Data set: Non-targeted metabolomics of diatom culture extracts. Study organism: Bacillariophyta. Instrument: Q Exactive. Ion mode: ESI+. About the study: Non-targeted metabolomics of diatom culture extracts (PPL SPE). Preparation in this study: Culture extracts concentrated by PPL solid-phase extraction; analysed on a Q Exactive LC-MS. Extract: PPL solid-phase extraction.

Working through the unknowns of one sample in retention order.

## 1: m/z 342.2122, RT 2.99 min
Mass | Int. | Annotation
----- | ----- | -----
87.0446 | 351 | C4H7O2+
89.0603 | 597 | C4H9O2+
103.0394 | 999 | C4H7O3+
131.0704 | 275 | C6H11O3+
133.0861 | 375 | 
175.0967 | 173 | C8H15O4+
177.1123 | 241 | C8H17O4+
251.1490 | 171 | C11H23O6+ (C3H9NO2 lost)
269.1595 | 156 | C11H25O7+ (C3H7NO lost)
297.1544 | 998 | C12H25O8+ (C2H7N lost)
Call: [M+NH4]+ of C14H28O8; a weak lead is CCOC(=O)COCCOCCOCCOCCOCCO or something close to it.
Possible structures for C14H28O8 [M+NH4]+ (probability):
CCOC(=O)COCCOCCOCCOCCOCCO: 0.42
other: 0.58

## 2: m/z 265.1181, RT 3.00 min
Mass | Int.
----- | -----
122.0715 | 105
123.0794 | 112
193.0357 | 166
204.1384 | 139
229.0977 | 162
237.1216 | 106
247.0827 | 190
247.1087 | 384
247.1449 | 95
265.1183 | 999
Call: Best ion formula, uncertain: C13H17N2O4+.

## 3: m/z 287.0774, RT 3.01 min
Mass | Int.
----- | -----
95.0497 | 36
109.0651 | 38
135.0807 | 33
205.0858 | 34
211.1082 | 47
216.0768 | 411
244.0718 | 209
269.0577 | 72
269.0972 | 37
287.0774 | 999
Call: Precursor loses HNCO to 244.0718. Ranked ion formulas (unconfirmed): C13H11N4O4+ (53% of fragment height). Top candidate: [M+H]+ of C13H10N4O4. Assuming C13H11N4O4+: fragments: 244.0718 C12H10N3O3+, 216.0768 C11H10N3O2+, 95.0497 C6H7O+.

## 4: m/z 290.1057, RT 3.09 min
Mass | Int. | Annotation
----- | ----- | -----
100.0398 | 76 | C4H6NO2+
132.0115 | 90 | C4H6NO2S+
171.0471 | 55 | C8H11O2S+
173.0632 | 149 | C8H13O2S+
226.0896 | 135 | C11H16NO2S+ (CH2O2 + H2O lost)
243.0687 | 179 | C11H15O4S+ (CH5NO lost)
244.1001 | 145 | C11H18NO3S+ (CH2O2 lost)
254.0843 | 64 | C12H16NO3S+ (2 H2O lost)
272.0943 | 153 | C12H18NO4S+ (H2O lost)
290.1059 | 999 | C12H20NO5S+ (precursor)
Call: C12H20NO5S+; most likely C12H19NO5S as [M+H]+. No structure assigned.

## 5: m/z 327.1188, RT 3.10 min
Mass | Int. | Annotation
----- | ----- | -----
154.0863 | 999 | C8H12NO2+
180.0881 | 695 | 
181.0918 | 765 | 
222.1125 | 193 | C12H16NO3+
249.0872 | 666 | C12H13N2O4+ (C2H6O3 lost)
267.0979 | 206 | C12H15N2O5+ (C2H4O2 lost)
277.0820 | 627 | C13H13N2O5+ (CH6O2 lost)
295.0928 | 229 | C13H15N2O6+ (CH4O lost)
309.1076 | 343 | C14H17N2O6+ (H2O lost)
310.1289 | 191 | 
Call: Best ion formula, uncertain: C14H19N2O7+.

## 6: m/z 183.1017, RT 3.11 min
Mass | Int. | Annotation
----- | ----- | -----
81.0705 | 253 | C6H9+
99.0445 | 216 | C5H7O2+ (C5H8O lost)
109.0651 | 159 | C7H9O+ (C3H6O2 lost)
123.0806 | 184 | 
124.0758 | 999 | 
125.0598 | 197 | C7H9O2+ (C3H6O lost)
137.0597 | 526 | C8H9O2+ (C2H6O lost)
137.0960 | 197 | C9H13O+ (CH2O2 lost)
165.0909 | 227 | C10H13O2+ (H2O lost)
166.0862 | 359 | 
Call: Ion formula C10H15O3+; adduct and structure open.

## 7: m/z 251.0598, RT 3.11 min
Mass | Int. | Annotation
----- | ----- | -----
95.0497 | 16 | C6H7O+
103.0395 | 53 | 
163.0753 | 12 | 
183.0224 | 26 | C7H7N2O2S+ (C3H4N2 lost)
210.0333 | 317 | C8H8N3O2S+ (C2H3N lost)
215.1185 | 50 | 
233.0554 | 13 | 
233.0927 | 41 | 
233.1281 | 69 | 
251.0600 | 999 | C10H11N4O2S+ (precursor)
Call: Best ion formula, uncertain: C10H11N4O2S+.

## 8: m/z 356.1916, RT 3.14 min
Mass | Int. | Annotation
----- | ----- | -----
87.0447 | 153 | C4H7O2+
89.0603 | 115 | C4H9O2+
99.0446 | 150 | C5H7O2+
103.0395 | 999 | C4H7O3+
103.0758 | 218 | C5H11O2+
191.0915 | 173 | C8H15O5+
235.1177 | 119 | C10H19O6+
265.1284 | 621 | C11H21O7+ (C3H9NO2 lost)
311.1337 | 262 | C12H23O9+ (C2H7N lost)
356.1924 | 389 | C14H30NO9+ (precursor)
Call: C14H30NO9+; most likely C14H26O9 as [M+NH4]+. No structure assigned. Class: Carboxylic acids and derivatives.
Possible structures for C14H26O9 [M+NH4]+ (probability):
CCOC(=O)COCCOCCOCCOCCOCC(=O)O: 0.21
other: 0.79

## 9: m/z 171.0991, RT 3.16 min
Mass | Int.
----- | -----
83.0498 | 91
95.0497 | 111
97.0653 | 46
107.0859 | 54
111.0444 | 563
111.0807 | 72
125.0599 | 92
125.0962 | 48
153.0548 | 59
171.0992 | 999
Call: Fragments with one fitting formula: 125.0599 C7H9O2+, 111.0444 C6H7O2+.

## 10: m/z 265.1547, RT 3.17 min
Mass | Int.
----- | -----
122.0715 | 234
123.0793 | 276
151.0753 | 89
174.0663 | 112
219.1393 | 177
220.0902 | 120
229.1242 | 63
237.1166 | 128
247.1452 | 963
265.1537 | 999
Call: Best ion formula, uncertain: C14H21N2O3+.

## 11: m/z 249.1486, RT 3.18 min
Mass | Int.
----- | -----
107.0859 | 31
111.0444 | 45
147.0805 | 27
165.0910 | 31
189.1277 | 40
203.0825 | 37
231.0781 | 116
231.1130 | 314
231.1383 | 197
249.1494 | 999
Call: Ion formula C15H21O3+; adduct and structure open.

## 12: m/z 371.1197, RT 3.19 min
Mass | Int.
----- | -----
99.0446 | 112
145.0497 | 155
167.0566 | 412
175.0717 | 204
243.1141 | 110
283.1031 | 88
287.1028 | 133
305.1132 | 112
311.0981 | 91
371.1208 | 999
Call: Precursor loses C2H4O2 to 311.0981. Fragments with one fitting formula: 167.0566 C6H7N4O2+, 145.0497 C6H9O4+. Ranked ion formulas (unconfirmed): C14H19N4O8+ (54% of fragment height).

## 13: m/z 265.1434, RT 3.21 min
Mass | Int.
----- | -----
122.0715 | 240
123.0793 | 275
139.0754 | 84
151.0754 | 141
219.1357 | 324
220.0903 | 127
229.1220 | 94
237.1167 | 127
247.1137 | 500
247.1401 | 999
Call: Fragments with one fitting formula: 151.0754 C9H11O2+, 139.0754 C8H11O2+, 122.0715 C6H8N3+.

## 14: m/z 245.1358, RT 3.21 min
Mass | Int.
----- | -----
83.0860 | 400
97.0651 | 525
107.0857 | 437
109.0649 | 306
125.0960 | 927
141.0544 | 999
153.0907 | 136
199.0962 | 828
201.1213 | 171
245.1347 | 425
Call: Fragments with one fitting formula: 107.0857 C8H11+, 83.0860 C6H11+.

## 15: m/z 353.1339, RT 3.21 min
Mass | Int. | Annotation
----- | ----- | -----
219.1131 | 686 | C12H15N2O2+
272.0917 | 297 | C15H14NO4+ (CH7NO3 lost)
289.1181 | 441 | C15H17N2O4+ (CH2O2 + H2O lost)
290.1022 | 507 | C15H16NO5+ (CH5NO2 lost)
300.0866 | 584 | C16H14NO5+ (2 H2O + NH3 lost)
317.1103 | 256 | 
318.0975 | 251 | C16H16NO6+ (H2O + NH3 lost)
335.1222 | 999 | 
336.1077 | 324 | C16H18NO7+ (NH3 lost)
353.1319 | 727 | C16H21N2O7+ (precursor)
Call: Best ion formula, uncertain: C16H21N2O7+.

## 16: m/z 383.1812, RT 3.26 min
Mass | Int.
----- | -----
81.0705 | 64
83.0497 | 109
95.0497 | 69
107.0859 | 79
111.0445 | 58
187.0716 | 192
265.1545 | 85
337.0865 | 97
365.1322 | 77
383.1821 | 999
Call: Fragments with one fitting formula: 111.0445 C6H7O2+, 107.0859 C8H11+.

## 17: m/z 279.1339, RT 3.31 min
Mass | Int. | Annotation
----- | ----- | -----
147.0916 | 999 | C9H11N2+
175.1231 | 20 | 
188.0943 | 38 | 
203.1178 | 158 | C12H15N2O+ (C2H4O3 lost)
247.1076 | 332 | C13H15N2O3+ (CH4O lost)
261.1227 | 23 | 
279.1313 | 125 | C14H19N2O4+ (precursor)
Call: [M+H]+ of C14H18N2O4; best candidate, uncertain: alpha-ribazole, Cc1cc2ncn(C3OC(CO)C(O)C3O)c2cc1C. Class: Nucleoside and nucleotide analogues.
Possible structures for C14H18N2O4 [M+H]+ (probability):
alpha-ribazole, Cc1cc2ncn(C3OC(CO)C(O)C3O)c2cc1C: 0.70
other: 0.30

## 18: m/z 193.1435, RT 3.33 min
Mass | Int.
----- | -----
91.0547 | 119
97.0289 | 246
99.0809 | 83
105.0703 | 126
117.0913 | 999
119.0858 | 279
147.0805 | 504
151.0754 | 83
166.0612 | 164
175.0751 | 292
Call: C9H21O4+; most likely C9H20O4 as [M+H]+. No structure assigned.

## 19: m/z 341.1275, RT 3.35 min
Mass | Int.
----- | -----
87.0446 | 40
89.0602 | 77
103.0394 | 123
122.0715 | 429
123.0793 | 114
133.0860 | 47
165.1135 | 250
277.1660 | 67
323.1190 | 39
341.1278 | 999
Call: Ranked ion formulas (unconfirmed): C14H21N4O4S+ (75% of fragment height). Top candidate: [M+H]+ of C14H20N4O4S. Assuming C14H21N4O4S+: peaks explained: 277.1660 C14H21N4O2+, 165.1135 C8H13N4+, 122.0715 C6H8N3+, 103.0394 C4H7O3+, 87.0446 C4H7O2+.

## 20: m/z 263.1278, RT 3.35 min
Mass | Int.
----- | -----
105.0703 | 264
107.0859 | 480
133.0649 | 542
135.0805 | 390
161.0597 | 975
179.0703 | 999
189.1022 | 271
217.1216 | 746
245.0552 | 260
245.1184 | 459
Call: Precursor loses H2O to 245.1184, CH2O2 to 217.1216. Fragments with one fitting formula: 107.0859 C8H11+, 105.0703 C8H9+.

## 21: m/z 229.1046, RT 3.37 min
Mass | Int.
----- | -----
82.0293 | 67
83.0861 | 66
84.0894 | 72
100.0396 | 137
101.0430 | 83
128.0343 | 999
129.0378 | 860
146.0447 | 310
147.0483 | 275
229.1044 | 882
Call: Best ion formula, uncertain: C9H18NaO5+. This ion alone may not settle the call. Much of the strong signal is not assigned to this ion.

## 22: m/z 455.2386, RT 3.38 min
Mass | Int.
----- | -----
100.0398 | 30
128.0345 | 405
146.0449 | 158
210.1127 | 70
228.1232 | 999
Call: The ion at 228.1232 would be the monomer if this is a proton-bound dimer. Ranked ion formulas (unconfirmed): C22H35N2O8+ (74% of fragment height). Assuming C22H35N2O8+: fragment formulas: 228.1232 C11H18NO4+, 210.1127 C11H16NO3+, 146.0449 C5H8NO4+, 128.0345 C5H6NO3+.

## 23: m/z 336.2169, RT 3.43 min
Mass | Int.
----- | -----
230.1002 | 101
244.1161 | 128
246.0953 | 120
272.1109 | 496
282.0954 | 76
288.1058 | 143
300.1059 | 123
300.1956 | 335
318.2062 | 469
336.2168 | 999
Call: C19H30NO4+; most likely C19H29NO4 as [M+H]+. No structure assigned.

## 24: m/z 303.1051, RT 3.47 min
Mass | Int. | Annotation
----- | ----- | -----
83.0497 | 8 | C5H7O+
95.0496 | 23 | C6H7O+
109.0651 | 10 | C7H9O+
111.0807 | 15 | C7H11O+
125.0963 | 11 | C8H13O+
137.0598 | 8 | C8H9O2+
153.0910 | 18 | C9H13O2+
173.0959 | 13 | 
245.0995 | 133 | C9H18NaO6+ (C2H2O2 lost)
303.1055 | 999 | C11H20NaO8+ (precursor)
Call: Best ion formula, uncertain: C11H20NaO8+. A better scan would help confirm this.

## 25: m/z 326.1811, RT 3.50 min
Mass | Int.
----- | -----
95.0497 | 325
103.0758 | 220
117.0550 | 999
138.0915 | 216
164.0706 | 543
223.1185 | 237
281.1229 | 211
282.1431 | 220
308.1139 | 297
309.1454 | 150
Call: Precursor loses C2H7N to 281.1229. Fragments with one fitting formula: 117.0550 C5H9O3+, 103.0758 C5H11O2+.

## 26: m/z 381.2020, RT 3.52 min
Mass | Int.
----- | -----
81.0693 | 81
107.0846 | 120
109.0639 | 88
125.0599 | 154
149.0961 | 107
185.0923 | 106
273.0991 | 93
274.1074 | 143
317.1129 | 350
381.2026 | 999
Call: Fragments with one fitting formula: 125.0599 C7H9O2+.

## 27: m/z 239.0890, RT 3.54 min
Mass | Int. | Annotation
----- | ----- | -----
107.0471 | 999 | C5H8NaO+
137.0598 | 47 | C8H9O2+
147.1168 | 49 | 
151.1117 | 45 | 
175.1117 | 70 | 
177.0887 | 213 | C9H14NaO2+ (CH2O3 lost)
193.1204 | 203 | 
195.0992 | 64 | C9H16NaO3+ (CO2 lost)
221.1160 | 134 | 
239.0885 | 85 | C10H16NaO5+ (precursor)
Call: C10H16NaO5+; most likely C10H16O5 as [M+Na]+. No structure assigned.

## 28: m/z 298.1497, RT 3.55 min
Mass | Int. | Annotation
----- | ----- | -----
103.0394 | 154 | C4H7O3+
103.0758 | 192 | C5H11O2+
117.0549 | 999 | C5H9O3+
161.0810 | 53 | C7H13O4+
221.1014 | 22 | 
223.1177 | 98 | C9H19O6+ (C2H5NO2 lost)
235.0963 | 46 | 
235.1179 | 50 | C10H19O6+ (CH5NO2 lost)
280.1104 | 68 | 
281.1236 | 54 | C11H21O8+ (NH3 lost)
Call: [M+NH4]+ of C11H20O8; best candidate, uncertain: COC(=O)COCCOCCOCCOCC(=O)O. Class: Carboxylic acids and derivatives.
Possible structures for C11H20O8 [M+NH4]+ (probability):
COC(=O)COCCOCCOCCOCC(=O)O: 0.57
other: 0.43

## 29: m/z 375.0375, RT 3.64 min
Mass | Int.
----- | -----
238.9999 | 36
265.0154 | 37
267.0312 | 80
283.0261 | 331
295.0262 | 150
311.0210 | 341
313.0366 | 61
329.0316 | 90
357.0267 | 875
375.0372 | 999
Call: Precursor loses H2O to 357.0267, CH2O2 to 329.0316, CH2O2 + H2O to 311.0210.

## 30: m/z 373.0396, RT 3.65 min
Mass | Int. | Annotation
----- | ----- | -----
237.0019 | 35 | 
263.0176 | 38 | C12H12BrN2+
265.0333 | 79 | C12H14BrN2+
281.0282 | 327 | C12H14BrN2O+ (C2H4O4 lost)
293.0282 | 150 | C13H14BrN2O+ (CH4O4 lost)
309.0230 | 348 | C13H14BrN2O2+ (CH2O2 + H2O lost)
311.0381 | 57 | C13H16BrN2O2+ (CH2O3 lost)
327.0337 | 96 | C13H16BrN2O3+ (CH2O2 lost)
355.0286 | 886 | C14H16BrN2O4+ (H2O lost)
373.0392 | 999 | C14H18BrN2O5+ (precursor)
Call: Best ion formula, uncertain: C14H18BrN2O5+.

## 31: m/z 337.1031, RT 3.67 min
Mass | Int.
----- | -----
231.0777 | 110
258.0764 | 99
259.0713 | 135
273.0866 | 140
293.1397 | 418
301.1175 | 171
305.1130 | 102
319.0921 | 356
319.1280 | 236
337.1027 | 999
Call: Precursor loses H2O to 319.0921, CH2O2 + H2O to 273.0866.

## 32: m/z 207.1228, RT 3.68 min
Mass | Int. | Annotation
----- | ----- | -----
103.0759 | 208 | C5H11O2+
105.0704 | 204 | C8H9+
109.0652 | 216 | C7H9O+ (C2H10O4 lost)
117.0914 | 999 | C6H13O2+ (C3H6O3 lost)
119.0859 | 232 | 
123.0807 | 253 | 
131.0705 | 734 | C6H11O3+ (C3H8O2 lost)
147.0806 | 293 | 
149.0963 | 326 | 
161.0963 | 353 | 
Call: Best ion formula, uncertain: C9H19O5+.
Possible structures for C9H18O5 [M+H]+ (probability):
2-(2-hydroxypropoxy)propyl 2-hydroxypropanoate, CC(O)COC(C)COC(=O)C(C)O: 0.13
CC(O)COCC(C)OC(=O)C(C)O (in silico): 0.05
other: 0.82

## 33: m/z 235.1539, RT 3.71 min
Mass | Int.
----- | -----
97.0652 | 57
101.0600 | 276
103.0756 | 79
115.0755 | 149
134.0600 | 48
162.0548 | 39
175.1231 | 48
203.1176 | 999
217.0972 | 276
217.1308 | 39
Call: Best ion formula, uncertain: C11H23O5+. This ion alone may not settle the call. Much of the strong signal is not assigned to this ion.

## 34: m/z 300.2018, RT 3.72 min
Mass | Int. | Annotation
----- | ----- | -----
87.0447 | 999 | C4H7O2+
131.0705 | 196 | C6H11O3+
219.1226 | 280 | C10H19O5+ (C2H11NO2 lost)
220.0869 | 32 | 
237.1332 | 93 | C10H21O6+ (C2H9NO lost)
238.0974 | 82 | 
254.0920 | 69 | 
265.1073 | 38 | 
282.0872 | 115 | 
283.1170 | 28 | 
Call: [M+NH4]+ of C12H26O7; best candidate, uncertain: Hexaethylene glycol, OCCOCCOCCOCCOCCOCCO.
Possible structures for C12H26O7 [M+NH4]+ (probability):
Hexaethylene glycol, OCCOCCOCCOCCOCCOCCO: 0.59
other: 0.41
